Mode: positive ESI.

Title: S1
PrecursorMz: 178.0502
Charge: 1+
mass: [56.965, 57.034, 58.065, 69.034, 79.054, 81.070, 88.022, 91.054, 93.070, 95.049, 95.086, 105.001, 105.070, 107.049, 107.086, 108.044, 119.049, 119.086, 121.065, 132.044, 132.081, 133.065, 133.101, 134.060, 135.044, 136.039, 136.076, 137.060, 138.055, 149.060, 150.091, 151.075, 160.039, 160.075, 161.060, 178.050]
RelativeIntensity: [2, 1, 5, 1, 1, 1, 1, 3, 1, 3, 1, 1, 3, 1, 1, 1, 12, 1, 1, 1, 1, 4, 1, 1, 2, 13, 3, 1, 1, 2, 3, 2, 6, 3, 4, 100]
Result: Ion C9H8NO3+, likely [M+H]+ of C9H7NO3; structure open. A better scan would help confirm this. Confidence 0.85. Retention time: 73 s.
Annotated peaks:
  57.034: C3H5O+
  69.034: C4H5O+
  79.054: C6H7+ (loss of C3HNO3)
  91.054: C7H7+ (loss of C2HNO3)
  95.049: C6H7O+ (loss of C3HNO2)
  107.049: C7H7O+ (loss of C2HNO2)
  108.044: C6H6NO+ (loss of C3H2O2)
  119.049: C8H7O+ (loss of CHNO2)
  132.044: C8H6NO+ (loss of CH2O2)
  134.060: C8H8NO+ (loss of CO2)
  135.044: C8H7O2+ (loss of HNCO)
  136.039: C7H6NO2+ (loss of C2H2O)
  160.039: C9H6NO2+ (loss of H2O)
  178.050: C9H8NO3+ (precursor)
Structure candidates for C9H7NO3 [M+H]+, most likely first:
  4,6-dihydroxy-1H-quinolin-2-one, O=c1cc(O)c2cc(O)ccc2[nH]1 0.11
  other 0.89

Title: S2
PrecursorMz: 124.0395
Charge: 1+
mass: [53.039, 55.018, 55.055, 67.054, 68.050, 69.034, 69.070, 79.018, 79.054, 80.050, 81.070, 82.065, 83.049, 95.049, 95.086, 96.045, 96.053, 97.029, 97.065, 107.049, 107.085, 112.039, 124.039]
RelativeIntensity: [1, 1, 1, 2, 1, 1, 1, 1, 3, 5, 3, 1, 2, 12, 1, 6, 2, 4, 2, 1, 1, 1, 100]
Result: The ion is C6H6NO2+. A better scan would help confirm this. Retention time: 73 s.

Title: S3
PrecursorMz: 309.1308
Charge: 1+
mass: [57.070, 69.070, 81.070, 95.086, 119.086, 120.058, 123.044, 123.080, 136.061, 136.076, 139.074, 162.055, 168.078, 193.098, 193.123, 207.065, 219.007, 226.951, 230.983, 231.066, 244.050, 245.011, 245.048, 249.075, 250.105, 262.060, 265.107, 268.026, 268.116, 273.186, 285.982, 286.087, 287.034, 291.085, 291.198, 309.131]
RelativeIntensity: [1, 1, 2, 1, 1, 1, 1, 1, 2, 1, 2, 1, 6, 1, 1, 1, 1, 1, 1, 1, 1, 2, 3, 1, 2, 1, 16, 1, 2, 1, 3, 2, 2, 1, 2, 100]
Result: Ion formula probably C14H22NaO6+. A better scan would help confirm this. Retention time: 76 s.

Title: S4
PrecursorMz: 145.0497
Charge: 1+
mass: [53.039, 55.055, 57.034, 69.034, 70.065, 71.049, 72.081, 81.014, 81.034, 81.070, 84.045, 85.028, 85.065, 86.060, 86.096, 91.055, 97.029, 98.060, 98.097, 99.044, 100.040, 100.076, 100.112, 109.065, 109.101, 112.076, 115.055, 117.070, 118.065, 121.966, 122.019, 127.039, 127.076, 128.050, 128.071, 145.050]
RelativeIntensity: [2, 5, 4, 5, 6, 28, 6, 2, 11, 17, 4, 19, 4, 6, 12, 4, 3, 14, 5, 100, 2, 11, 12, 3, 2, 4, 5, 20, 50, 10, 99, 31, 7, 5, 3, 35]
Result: Neutral losses: H2O to 127.039, CH2O2 to 99.044, C2H4O2 to 85.028, C2H2O3 to 71.049. Low-mass fragments fit 127.039 C6H7O3+, 99.044 C5H7O2+, 85.028 C4H5O2+, 81.034 C5H5O+, 71.049 C4H7O+, 69.034 C4H5O+. No confident formula. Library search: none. Retention time: 76 s.

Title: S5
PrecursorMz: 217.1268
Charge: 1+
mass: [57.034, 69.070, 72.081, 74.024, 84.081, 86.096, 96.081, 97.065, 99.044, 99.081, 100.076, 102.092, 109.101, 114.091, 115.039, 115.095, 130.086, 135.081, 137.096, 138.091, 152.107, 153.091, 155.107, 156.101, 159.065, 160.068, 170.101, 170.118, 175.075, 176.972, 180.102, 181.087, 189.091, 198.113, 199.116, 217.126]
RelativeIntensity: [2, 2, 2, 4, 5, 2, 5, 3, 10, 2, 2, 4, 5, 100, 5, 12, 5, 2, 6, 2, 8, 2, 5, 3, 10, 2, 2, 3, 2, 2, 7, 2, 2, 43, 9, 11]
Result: Ion C10H18NO4+, likely [M+H]+ of C10H17NO4; structure open. What was isolated is the M+1 isotope of that ion. Confidence 0.87. Retention time: 77 s.

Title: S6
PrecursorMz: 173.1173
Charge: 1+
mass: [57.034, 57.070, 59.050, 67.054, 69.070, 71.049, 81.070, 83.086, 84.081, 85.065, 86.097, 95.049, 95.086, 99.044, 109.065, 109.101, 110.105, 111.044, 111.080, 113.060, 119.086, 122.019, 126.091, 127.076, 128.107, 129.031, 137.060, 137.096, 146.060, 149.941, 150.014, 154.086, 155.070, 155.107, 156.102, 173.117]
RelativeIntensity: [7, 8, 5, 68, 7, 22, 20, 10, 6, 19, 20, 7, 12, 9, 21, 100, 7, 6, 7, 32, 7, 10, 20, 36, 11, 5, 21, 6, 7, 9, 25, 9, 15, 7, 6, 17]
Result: Neutral losses: C2H6O to 127.076, CH2O2 + H2O to 109.101. Low-mass fragments fit 155.107 C9H15O2+, 128.107 C7H14NO+, 127.076 C7H11O2+, 126.091 C7H12NO+, 113.060 C6H9O2+, 111.080 C7H11O+, 109.101 C8H13+, 99.044 C5H7O2+, 95.086 C7H11+, 85.065 C5H9O+, 83.086 C6H11+, 81.070 C6H9+, 71.049 C4H7O+, 69.070 C5H9+, 67.054 C5H7+, 59.050 C3H7O+, 57.070 C4H9+, 57.034 C3H5O+. No confident formula. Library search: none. Retention time: 78 s.

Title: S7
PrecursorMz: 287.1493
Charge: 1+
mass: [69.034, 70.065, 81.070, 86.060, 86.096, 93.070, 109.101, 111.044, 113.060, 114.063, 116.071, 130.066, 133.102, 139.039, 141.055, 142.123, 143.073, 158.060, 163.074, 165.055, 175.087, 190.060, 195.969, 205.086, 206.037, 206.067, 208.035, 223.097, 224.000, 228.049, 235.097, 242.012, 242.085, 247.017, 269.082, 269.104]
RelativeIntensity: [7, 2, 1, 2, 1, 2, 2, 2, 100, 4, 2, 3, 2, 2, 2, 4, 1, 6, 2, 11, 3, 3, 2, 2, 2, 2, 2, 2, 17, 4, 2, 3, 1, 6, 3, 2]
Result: [M+H]+ of C14H22O6; best candidate, uncertain: C=C(C)C(=O)OCCOCCOCCOC(=O)C(=C)C. A better scan would help confirm this. Confidence 0.59. Retention time: 78 s.
Annotated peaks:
  69.034: C4H5O+
  113.060: C6H9O2+
Structure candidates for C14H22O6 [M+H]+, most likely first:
  C=C(C)C(=O)OCCOCCOCCOC(=O)C(=C)C 0.59
  other 0.41

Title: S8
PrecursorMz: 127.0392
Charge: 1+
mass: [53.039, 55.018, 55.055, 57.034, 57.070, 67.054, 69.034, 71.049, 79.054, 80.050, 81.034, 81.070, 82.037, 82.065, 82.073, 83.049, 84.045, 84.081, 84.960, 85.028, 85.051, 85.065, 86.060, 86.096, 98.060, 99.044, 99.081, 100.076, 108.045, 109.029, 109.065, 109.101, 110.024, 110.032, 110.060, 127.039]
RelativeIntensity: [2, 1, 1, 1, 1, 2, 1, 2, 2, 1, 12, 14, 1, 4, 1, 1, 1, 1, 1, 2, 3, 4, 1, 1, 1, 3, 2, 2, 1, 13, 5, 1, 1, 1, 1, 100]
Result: The ion is C6H7O3+. Confidence 1.00. Retention time: 79 s.
Annotated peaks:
  53.039: C4H5+ (loss of C2H2O3)
  55.018: C3H3O+ (loss of C3H4O2)
  55.055: C4H7+ (loss of C2O3)
  57.034: C3H5O+ (loss of C3H2O2)
  69.034: C4H5O+ (loss of C2H2O2)
  71.049: C4H7O+ (loss of C2O2)
  81.034: C5H5O+ (loss of CH2O2)
  83.049: C5H7O+ (loss of CO2)
  85.028: C4H5O2+ (loss of C2H2O)
  99.044: C5H7O2+ (loss of CO)
  109.029: C6H5O2+ (loss of H2O)
  127.039: C6H7O3+ (precursor)

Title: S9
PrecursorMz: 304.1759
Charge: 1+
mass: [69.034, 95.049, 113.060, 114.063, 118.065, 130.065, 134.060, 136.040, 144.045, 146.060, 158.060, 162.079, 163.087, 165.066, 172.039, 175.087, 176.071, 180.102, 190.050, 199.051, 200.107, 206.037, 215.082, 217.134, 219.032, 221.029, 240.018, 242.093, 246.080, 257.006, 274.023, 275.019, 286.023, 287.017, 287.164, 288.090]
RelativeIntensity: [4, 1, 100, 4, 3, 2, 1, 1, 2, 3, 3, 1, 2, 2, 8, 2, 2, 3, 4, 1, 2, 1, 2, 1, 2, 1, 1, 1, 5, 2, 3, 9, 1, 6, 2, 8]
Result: Ion formula probably C14H26NO6+. Likely class: Carboxylic acids and derivatives. Confidence 0.63. Retention time: 79 s.
Annotated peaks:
  113.060: C6H9O2+

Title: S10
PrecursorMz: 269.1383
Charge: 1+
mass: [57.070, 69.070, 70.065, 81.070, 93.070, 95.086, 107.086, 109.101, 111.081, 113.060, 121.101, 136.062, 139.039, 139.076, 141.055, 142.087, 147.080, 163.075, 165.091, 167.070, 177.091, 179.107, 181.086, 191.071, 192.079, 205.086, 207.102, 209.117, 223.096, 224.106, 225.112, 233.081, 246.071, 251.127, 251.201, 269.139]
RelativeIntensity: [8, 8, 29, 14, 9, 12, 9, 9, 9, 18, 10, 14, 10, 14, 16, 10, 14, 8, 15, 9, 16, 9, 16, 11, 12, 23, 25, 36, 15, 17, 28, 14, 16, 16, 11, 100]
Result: Neutral losses: C2H6O to 223.096, C2H4O2 to 209.117, C6H10O5 to 107.086. Low-mass fragments fit 141.055 C7H9O3+, 139.076 C8H11O2+, 139.039 C7H7O3+, 113.060 C6H9O2+, 111.081 C7H11O+, 109.101 C8H13+, 107.086 C8H11+, 95.086 C7H11+, 93.070 C7H9+, 81.070 C6H9+, 70.065 C4H8N+, 69.070 C5H9+, 57.070 C4H9+. No confident formula. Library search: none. Retention time: 79 s.

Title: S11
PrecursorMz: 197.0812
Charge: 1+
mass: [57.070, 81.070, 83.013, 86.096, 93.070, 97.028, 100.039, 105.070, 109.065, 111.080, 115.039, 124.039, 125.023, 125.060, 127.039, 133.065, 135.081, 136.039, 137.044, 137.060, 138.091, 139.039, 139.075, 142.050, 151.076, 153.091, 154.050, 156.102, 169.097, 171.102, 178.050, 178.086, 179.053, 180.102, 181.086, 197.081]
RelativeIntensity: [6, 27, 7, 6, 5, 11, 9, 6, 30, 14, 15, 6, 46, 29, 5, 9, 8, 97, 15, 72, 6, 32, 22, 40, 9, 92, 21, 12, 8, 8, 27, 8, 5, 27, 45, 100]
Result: The ion is C10H13O4+. Confidence 0.99. Retention time: 80 s.
Annotated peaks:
  57.070: C4H9+
  81.070: C6H9+
  83.013: C4H3O2+
  93.070: C7H9+
  97.028: C5H5O2+
  105.070: C8H9+ (loss of C2H4O4)
  109.065: C7H9O+ (loss of C3H4O3)
  111.080: C7H11O+ (loss of C3H2O3)
  115.039: C5H7O3+ (loss of C5H6O)
  125.023: C6H5O3+ (loss of C4H8O)
  125.060: C7H9O2+ (loss of C3H4O2)
  127.039: C6H7O3+ (loss of C4H6O)
  133.065: C9H9O+ (loss of CH2O2 + H2O)
  135.081: C9H11O+ (loss of CH2O3)
  137.060: C8H9O2+ (loss of C2H4O2)
  139.039: C7H7O3+ (loss of C3H6O)
  139.075: C8H11O2+ (loss of C2H2O2)
  151.076: C9H11O2+ (loss of CH2O2)
  153.091: C9H13O2+ (loss of CO2)
  197.081: C10H13O4+ (precursor)

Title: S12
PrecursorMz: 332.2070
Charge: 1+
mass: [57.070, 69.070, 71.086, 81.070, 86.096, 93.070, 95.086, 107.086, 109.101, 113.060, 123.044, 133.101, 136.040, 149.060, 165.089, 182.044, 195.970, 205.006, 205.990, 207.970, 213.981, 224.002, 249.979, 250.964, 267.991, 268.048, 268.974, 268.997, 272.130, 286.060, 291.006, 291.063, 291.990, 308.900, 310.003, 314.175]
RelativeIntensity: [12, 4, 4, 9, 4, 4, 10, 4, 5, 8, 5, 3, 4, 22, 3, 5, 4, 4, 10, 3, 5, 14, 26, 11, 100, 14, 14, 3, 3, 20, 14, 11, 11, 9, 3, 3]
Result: Ion formula probably C16H30NO6+. A better scan would help confirm this. Much of the strong signal is not assigned to this ion. Retention time: 80 s.

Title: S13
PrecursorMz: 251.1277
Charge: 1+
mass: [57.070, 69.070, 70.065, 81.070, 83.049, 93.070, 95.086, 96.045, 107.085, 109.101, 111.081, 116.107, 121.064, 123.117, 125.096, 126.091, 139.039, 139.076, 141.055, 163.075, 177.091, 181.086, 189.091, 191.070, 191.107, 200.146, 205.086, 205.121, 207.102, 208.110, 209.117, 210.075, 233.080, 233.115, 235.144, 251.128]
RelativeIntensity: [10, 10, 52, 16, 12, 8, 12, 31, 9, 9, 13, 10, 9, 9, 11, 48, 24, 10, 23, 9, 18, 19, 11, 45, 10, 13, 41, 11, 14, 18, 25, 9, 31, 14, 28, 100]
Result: Neutral losses: C2H2O to 209.117, CH2O2 to 205.121, C2H6O to 205.086, C2H4O2 to 191.107. Low-mass fragments fit 141.055 C7H9O3+, 139.076 C8H11O2+, 139.039 C7H7O3+, 126.091 C7H12NO+, 125.096 C8H13O+, 123.117 C9H15+, 121.064 C8H9O+, 116.107 C6H14NO+, 111.081 C7H11O+, 109.101 C8H13+, 107.085 C8H11+, 95.086 C7H11+, 93.070 C7H9+, 83.049 C5H7O+, 81.070 C6H9+, 70.065 C4H8N+, 69.070 C5H9+, 57.070 C4H9+. No confident formula. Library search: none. Retention time: 81 s.

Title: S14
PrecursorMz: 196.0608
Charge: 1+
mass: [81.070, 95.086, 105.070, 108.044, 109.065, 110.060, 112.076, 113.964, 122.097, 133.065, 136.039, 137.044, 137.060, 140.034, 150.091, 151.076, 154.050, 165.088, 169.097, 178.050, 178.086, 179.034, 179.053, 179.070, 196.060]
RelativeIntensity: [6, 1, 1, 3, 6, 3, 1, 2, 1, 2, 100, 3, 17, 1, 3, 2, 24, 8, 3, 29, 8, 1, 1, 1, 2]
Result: Tentatively N-Acetyl Mesalazine, CC(=O)Nc1ccc(O)c(C(=O)O)c1 or a related isomer (C9H9NO4, [M+H]+). Likely class: Benzene and substituted derivatives. Confidence 0.64. Retention time: 82 s.
Annotated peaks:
  81.070: C6H9+
  109.065: C7H9O+ (loss of C2HNO3)
  136.039: C7H6NO2+ (loss of C2H4O2)
  137.060: C8H9O2+ (loss of CHNO2)
  154.050: C7H8NO3+ (loss of C2H2O)
  178.050: C9H8NO3+ (loss of H2O)
  196.060: C9H10NO4+ (precursor)
Structure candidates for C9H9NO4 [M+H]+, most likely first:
  4-acetamidosalicylic acid, CC(=O)Nc1ccc(C(=O)O)c(O)c1 0.09
  N-Acetyl Mesalazine, CC(=O)Nc1ccc(O)c(C(=O)O)c1 0.07
  3-Acetamido-4-hydroxybenzoic acid, CC(=O)Nc1cc(C(=O)O)ccc1O 0.03
  other 0.81

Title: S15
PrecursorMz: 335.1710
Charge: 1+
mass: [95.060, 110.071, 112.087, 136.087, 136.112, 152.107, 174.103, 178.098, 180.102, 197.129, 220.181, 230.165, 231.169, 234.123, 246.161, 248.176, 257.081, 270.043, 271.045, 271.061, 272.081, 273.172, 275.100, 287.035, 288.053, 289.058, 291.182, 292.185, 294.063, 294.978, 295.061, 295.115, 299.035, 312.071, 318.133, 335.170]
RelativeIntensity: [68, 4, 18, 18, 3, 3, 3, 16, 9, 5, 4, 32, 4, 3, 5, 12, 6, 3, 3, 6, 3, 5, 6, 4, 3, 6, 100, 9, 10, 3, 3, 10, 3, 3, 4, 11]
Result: Neutral losses: CO2 to 291.182. Low-mass fragments fit 136.087 C7H10N3+, 112.087 C5H10N3+, 95.060 C5H7N2+. Candidate ion formulas, none certain: C16H23N4O4+, score 0.14. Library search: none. Retention time: 82 s.

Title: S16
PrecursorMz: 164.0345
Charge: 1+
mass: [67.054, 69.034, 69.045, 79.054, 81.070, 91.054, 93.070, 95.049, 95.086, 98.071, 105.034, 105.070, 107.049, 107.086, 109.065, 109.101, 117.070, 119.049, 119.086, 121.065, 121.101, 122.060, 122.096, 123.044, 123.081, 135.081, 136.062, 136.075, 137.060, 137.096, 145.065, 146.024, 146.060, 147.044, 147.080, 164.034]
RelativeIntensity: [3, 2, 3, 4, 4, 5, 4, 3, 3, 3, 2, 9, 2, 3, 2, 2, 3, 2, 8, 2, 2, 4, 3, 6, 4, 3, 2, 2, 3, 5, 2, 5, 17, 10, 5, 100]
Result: The ion is C8H6NO3+. Possibly formed in the source. Retention time: 83 s.

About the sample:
Sample origin: Alternaria
MS platform: Q Exactive
Study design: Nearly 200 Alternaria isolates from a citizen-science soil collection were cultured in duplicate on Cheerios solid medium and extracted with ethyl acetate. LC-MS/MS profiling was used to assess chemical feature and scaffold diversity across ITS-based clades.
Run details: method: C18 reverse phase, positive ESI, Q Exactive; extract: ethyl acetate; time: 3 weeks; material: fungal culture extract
Project: Chemical and Genetic Fungal Diversity
Keywords: LCMS, ALTERNARIA
Repository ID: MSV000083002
